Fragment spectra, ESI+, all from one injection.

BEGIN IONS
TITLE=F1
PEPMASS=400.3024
53.0585 4
57.0703 53 C4H9+ (piece *C(C)(C)C)
73.0283 7 C3H5O2+
89.0595 100
92.0373 10
93.0696 5 C7H9+
121.0640 82 C8H9O+
122.0673 7
133.0847 35
138.9679 5
147.0784 5
165.0898 43 C10H13O2+
187.7787 5
271.1502 10
END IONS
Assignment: [M+NH4]+ of C22H38O5, probably Triton X-45(n=4), CC(C)(C)CC(C)(C)c1ccc(OCCOCCOCCOCCO)cc1. It comes off at 17.4 min.
Candidates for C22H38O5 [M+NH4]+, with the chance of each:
Triton X-45(n=4), CC(C)(C)CC(C)(C)c1ccc(OCCOCCOCCOCCO)cc1 (0.72)
none of these (0.28)

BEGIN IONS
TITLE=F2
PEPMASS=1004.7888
92.0442 14
97.1008 6 C7H13+
101.0823 4
109.1011 5 C8H13+
118.9905 4
237.0948 4 C9H17O7+
241.9995 5
309.2758 100 C20H37O2+
310.2793 24
END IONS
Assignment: C56H110NO13+; most likely C56H106O13 as [M+NH4]+. No structure assigned. It comes off at 17.8 min.
Candidates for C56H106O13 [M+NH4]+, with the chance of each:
CCCCCCCCC=CCCCCCCCC(=O)OCCOCCOCCOCCOCCOCCOCCOCCOCCOCCOC(=O)CCCCCCCC=CCCCCCCCC (in silico) (0.14)
none of these (0.86)

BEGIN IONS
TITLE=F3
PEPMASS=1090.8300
81.0698 14 C6H9+
92.0368 8
93.0699 4
95.0852 14 C7H11+
109.1001 4
123.1163 4 C9H15+
138.9811 3
218.1539 4
307.2607 17 C20H35O2+
309.2761 100 C20H37O2+
309.3104 7
310.2798 9
END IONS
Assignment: Best ion formula, uncertain: C60H116NO15+. It comes off at 16.9 min.
Candidates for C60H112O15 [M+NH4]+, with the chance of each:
CCCCCC=CCC=CCCCCCCCC(=O)OCCOCCOCCOCCOCCOCCOCCOCCOCCOCCOCCOCCOC(=O)CCCCCCCC=CCCCCCCCC (in silico) (0.12)
none of these (0.88)

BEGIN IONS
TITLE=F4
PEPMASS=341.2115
57.0702 2
69.0701 5 C5H9+
100.0753 3
105.0694 4
107.0849 4
133.0637 14 C9H9O+
134.0720 7
135.0794 100 C9H11O+
136.0827 9
143.0875 2
151.0741 8 C9H11O2+ (loss of C10H22OS)
165.0355 16 C9H9OS+ (loss of C10H24O2)
166.0388 2
167.0513 4 C9H11OS+ (loss of C10H22O2)
179.0512 6 C10H11OS+ (loss of C9H22O2)
179.1050 8 C11H15O2+ (loss of C8H18OS)
240.1035 3
277.1601 2
END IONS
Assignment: Best ion formula, uncertain: C19H33O3S+. It comes off at 17.7 min.

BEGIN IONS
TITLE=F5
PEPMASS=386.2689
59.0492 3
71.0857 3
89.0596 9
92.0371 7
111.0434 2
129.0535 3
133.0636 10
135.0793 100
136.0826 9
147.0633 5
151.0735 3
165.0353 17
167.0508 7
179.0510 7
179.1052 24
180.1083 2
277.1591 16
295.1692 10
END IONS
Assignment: Formula candidates: C21H40NO3S+ (score 0.69, explains 66%). Top candidate: [M+H]+ of C21H39NO3S. Assuming C21H40NO3S+: main product ions: 179.1052 C11H15O2+, 179.0510 C10H11OS+, 167.0508 C9H11OS+, 165.0353 C9H9OS+, 135.0793 C9H11O+, 133.0636 C9H9O+. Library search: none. It comes off at 17.8 min.

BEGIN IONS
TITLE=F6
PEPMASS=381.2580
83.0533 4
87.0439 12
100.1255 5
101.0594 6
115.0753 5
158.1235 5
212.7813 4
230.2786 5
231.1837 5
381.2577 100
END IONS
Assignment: Ion formula C20H38NaO5+; adduct and structure open. Another ion of the same compound would help confirm this. It comes off at 17.2 min.

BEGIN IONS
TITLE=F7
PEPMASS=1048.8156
81.0698 7 C6H9+
92.0376 15
95.0851 6 C7H11+
144.9933 3
273.2919 4
309.2761 100 C20H37O2+
310.2792 25
END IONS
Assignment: C58H114NO14+; most likely C58H110O14 as [M+NH4]+. No structure assigned. This scan alone may not settle the call. It comes off at 17.5 min.
Candidates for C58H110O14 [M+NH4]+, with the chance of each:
CCCCCCCCC=CCCCCCCCC(=O)OCCOCCOCCOCCOCCOCCOCCOCCOCCOCCOCCOC(=O)CCCCCCCC=CCCCCCCCC (in silico) (0.16)
none of these (0.84)

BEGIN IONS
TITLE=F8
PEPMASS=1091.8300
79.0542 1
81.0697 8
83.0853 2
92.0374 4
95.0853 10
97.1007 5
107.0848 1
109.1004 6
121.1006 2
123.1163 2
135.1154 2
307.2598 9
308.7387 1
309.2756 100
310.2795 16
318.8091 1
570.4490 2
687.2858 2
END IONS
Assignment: By mass alone: 109.1004 C8H13+, 97.1007 C7H13+, 95.0853 C7H11+, 81.0697 C6H9+. No formula scored well. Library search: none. It comes off at 17.8 min.

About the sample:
Source: Theonella swinhoei
MS platform: Q Exactive
Sample metadata: strain: yellow chemotype
Project: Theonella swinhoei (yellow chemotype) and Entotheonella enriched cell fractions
